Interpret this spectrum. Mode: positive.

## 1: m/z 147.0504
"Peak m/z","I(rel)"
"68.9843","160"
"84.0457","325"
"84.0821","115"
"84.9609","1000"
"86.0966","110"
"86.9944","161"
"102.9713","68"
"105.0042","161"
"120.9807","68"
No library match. Formula: undetermined. Neutral losses: C3H6 to 105.0042. RT 0.2 min.

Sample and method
Sample origin: Acinonyx jubatus
Acquired on: maXis
Study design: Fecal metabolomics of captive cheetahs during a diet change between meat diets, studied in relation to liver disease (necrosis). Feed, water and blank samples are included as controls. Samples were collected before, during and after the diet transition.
Health: healthy
Treatment: original diet (Special Beef)
Method: C18 positive ESI maXis
Material: feces
Project: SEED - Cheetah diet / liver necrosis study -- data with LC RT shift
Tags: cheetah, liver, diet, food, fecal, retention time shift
